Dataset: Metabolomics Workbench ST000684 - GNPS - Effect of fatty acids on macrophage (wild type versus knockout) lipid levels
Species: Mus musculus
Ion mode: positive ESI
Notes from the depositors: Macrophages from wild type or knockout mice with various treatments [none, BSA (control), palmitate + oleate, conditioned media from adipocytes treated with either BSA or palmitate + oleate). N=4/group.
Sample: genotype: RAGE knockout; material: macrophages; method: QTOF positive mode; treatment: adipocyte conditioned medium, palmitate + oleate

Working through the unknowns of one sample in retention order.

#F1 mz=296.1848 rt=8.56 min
121.028 = 28
149.023 = 1000 = C8H5O3+
205.086 = 176
279.159 = 187 = C16H23O4+ loss of NH3
Identity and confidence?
[M+NH4]+ of C16H22O4; probably Dibutyl phthalate, CCCCOC(=O)c1ccccc1C(=O)OCCCC or a near isomer. Likely class: Benzene and substituted derivatives.
Structure candidates for C16H22O4 [M+NH4]+, most likely first: Dibutyl phthalate, CCCCOC(=O)c1ccccc1C(=O)OCCCC 0.45; Diisobutyl phthalate, CC(C)COC(=O)c1ccccc1C(=O)OCC(C)C 0.03; not listed 0.52

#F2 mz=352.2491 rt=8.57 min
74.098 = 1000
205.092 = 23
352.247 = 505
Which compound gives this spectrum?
The ion is C20H34NO4+. A better scan would help confirm this.

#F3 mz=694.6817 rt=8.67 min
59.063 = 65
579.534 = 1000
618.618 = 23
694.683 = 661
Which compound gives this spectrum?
Likely inorganic or metal-containing ion.

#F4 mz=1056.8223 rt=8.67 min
339.289 = 145 = C21H39O3+
474.281 = 21
603.535 = 1000 = C39H71O4+
604.542 = 23
605.557 = 25
651.539 = 32
1021.781 = 52 = C60H110O10P+ loss of H2O + NH3
1039.799 = 98
Annotation?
Ion formula probably C60H115NO11P+.
Structure candidates for C60H111O11P [M+NH4]+, most likely first: CCCCCCCCC=CCCCCCCCC(=O)OCC(O)COP(=O)(O)OCC(COC(=O)CCCCCCCC=CCCCCCCCC)OC(=O)CCCCCCCC=CCCCCCCCC 0.10; CCCCCCCCC=CCCCCCCCC(=O)OCC(COP(=O)(O)OCC(CO)OC(=O)CCCCCCCC=CCCCCCCCC)OC(=O)CCCCCCCC=CCCCCCCCC 0.06; not listed 0.84

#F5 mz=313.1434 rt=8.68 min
91.055 = 666 = C7H7+
149.023 = 1000 = C8H5O3+
205.087 = 232 = C12H13O3+
239.067 = 42
295.204 = 32
296.202 = 35
313.147 = 394 = C19H21O4+ precursor
What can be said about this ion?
[M+H]+ of C19H20O4; probably Benzyl butyl phthalate, CCCCOC(=O)c1ccccc1C(=O)OCc1ccccc1 or a near isomer. Likely class: Benzene and substituted derivatives.
Structure candidates for C19H20O4 [M+H]+, most likely first: Benzyl butyl phthalate, CCCCOC(=O)c1ccccc1C(=O)OCc1ccccc1 0.45; not listed 0.55

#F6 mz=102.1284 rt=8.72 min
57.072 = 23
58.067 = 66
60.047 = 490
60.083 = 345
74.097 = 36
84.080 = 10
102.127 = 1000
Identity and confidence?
Ion formula probably C6H16N+.

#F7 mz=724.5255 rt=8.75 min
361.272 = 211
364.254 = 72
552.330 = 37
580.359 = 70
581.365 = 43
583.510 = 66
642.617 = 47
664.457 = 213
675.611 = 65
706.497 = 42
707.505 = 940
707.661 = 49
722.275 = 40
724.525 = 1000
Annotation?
Ion formula probably C41H75NO7P+. A better scan would help confirm this.

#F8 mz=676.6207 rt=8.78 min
297.258 = 32
315.268 = 29
315.282 = 26
343.300 = 87 = C24H39O+
389.307 = 129
390.311 = 76
391.314 = 92
417.337 = 279
419.354 = 65 = C27H47O3+
561.505 = 30
578.519 = 44
641.588 = 337 = C43H77O3+ loss of H2O + NH3
658.650 = 78
659.597 = 1000 = C43H79O4+ loss of NH3
676.626 = 763 = C43H82NO4+ precursor
Identity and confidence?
Ion formula probably C43H82NO4+.

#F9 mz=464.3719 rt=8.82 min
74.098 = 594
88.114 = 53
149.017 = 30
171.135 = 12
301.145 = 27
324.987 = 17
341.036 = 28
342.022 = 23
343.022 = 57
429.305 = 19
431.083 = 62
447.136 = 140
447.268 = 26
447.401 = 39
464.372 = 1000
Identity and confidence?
Ion formula probably C28H50NO4+. A better scan would help confirm this.

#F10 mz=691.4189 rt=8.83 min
301.141 = 320 = C16H22NaO4+
413.266 = 1000
576.504 = 29
691.417 = 359 = C40H60NaO8+ precursor
Which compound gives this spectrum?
Ion formula probably C40H60NaO8+. A better scan would help confirm this.

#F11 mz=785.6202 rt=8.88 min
59.063 = 57
207.992 = 39 = C9H5O4P+•
313.262 = 17 = C21H33N2+
314.288 = 17
395.239 = 13
432.356 = 17
433.353 = 37
524.492 = 11
599.505 = 35
600.511 = 115 = C35H71NO4P+
672.622 = 12
673.612 = 25
681.400 = 73
725.531 = 13 = C41H76NO7P+•
725.560 = 30 = C41H78N2O6P+ loss of C3H8O
725.584 = 17 = C43H82O6P+ loss of CH4N2O
726.044 = 13
726.563 = 32 = C41H79N2O6P+•
749.623 = 22
767.658 = 18
767.724 = 31
785.614 = 1000 = C44H86N2O7P+ precursor
Best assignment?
Tentatively the lipid PC O-36:4 (C44H82NO7P, [M+NH4]+). A better scan would help confirm this.

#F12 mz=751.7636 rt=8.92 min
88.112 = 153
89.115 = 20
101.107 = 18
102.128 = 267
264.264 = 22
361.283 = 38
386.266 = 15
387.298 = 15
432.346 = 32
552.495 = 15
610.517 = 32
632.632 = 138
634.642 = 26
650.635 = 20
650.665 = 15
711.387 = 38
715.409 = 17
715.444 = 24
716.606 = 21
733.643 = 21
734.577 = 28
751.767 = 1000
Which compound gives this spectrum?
Small ions: 102.128 C6H16N+, 101.107 C5H13N2+, 88.112 C5H14N+. Candidate ion formulas, none certain: C48H99N2O3+ 0.17. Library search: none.

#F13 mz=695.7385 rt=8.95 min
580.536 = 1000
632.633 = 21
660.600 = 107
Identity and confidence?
Likely inorganic or metal-containing ion.

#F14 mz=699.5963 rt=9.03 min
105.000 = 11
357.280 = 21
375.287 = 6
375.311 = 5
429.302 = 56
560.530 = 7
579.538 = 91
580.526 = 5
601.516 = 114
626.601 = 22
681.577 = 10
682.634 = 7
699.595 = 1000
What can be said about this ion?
Likely inorganic or metal-containing ion.

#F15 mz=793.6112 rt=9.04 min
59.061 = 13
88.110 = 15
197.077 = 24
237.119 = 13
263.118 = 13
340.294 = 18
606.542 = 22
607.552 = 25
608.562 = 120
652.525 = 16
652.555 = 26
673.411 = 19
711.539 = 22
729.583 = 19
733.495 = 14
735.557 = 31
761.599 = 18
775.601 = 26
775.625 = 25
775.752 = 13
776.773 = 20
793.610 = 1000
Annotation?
Losses from the precursor: H2O to 775.601. Small ions: 59.061 C2H7N2+. Formula: undetermined. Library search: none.

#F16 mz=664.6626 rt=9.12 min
264.269 = 255 = C18H34N+
278.284 = 37
282.281 = 52
496.270 = 64
525.491 = 23
549.486 = 299
551.333 = 21
552.331 = 60
608.399 = 99
628.637 = 80 = C43H82NO+ loss of 2 H2O
629.538 = 65
646.648 = 1000 = C43H84NO2+ loss of H2O
647.655 = 48
664.657 = 354 = C43H86NO3+ precursor
What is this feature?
Likely formula C43H85NO3 ([M+H]+, ion C43H86NO3+). Likely class: Sphingolipids. A better scan would help confirm this.

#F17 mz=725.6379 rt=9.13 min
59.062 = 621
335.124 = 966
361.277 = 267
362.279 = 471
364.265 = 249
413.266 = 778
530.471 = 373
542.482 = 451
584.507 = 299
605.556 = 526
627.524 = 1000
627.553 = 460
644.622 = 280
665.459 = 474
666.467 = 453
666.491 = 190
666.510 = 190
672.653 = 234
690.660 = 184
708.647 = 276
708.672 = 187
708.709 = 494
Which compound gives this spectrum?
Ion formula probably C43H85N2O6+. This ion alone may not settle the call.

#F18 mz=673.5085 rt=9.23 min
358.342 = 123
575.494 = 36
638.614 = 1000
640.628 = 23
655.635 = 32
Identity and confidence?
Likely inorganic or metal-containing ion.

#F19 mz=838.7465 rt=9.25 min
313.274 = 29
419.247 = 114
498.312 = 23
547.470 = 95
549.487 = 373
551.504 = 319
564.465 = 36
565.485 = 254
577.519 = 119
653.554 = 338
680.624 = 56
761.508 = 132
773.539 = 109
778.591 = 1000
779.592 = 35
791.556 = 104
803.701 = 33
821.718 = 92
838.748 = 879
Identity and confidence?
Ion formula probably C51H100NO7+. A better scan would help confirm this.

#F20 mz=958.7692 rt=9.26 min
301.141 = 263 = C16H22NaO4+
680.621 = 1000 = C42H82NO5+
958.781 = 564
Which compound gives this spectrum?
Ion formula probably C56H105NNaO9+. This ion alone may not settle the call.

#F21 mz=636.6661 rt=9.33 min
268.299 = 188 = C18H38N+
286.312 = 34
368.389 = 73 = C24H50NO+
618.653 = 286 = C42H84NO+ loss of H2O
619.639 = 27 = C42H83O2+ loss of NH3
636.665 = 1000 = C42H86NO2+ precursor
Identity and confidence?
[M+H]+ of C42H85NO2; a weak lead is N-[(2S,3R)-3-hydroxyoctadecan-2-yl]tetracosanamide, CCCCCCCCCCCCCCCCCCCCCCCC(=O)NC(C)C(O)CCCCCCCCCCCCCCC or something close to it.
Structure candidates for C42H85NO2 [M+H]+, most likely first: N-[(2S,3R)-3-hydroxyoctadecan-2-yl]tetracosanamide, CCCCCCCCCCCCCCCCCCCCCCCC(=O)NC(C)C(O)CCCCCCCCCCCCCCC 0.53; N-(1-hydroxyoctadecan-2-yl)tetracosanamide, CCCCCCCCCCCCCCCCCCCCCCCC(=O)NC(CO)CCCCCCCCCCCCCCCC 0.05; not listed 0.42

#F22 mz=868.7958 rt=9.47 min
551.502 = 782 = C35H67O4+
552.509 = 29
553.515 = 31
577.520 = 1000
578.528 = 25
579.525 = 27
595.526 = 51 = C37H71O5+
683.595 = 66
833.760 = 174 = C53H101O6+ loss of H2O + NH3
851.773 = 236 = C53H103O7+ loss of NH3
868.796 = 650 = C53H106NO7+ precursor
What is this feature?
Ion formula probably C53H106NO7+. Likely class: Glycerolipids.
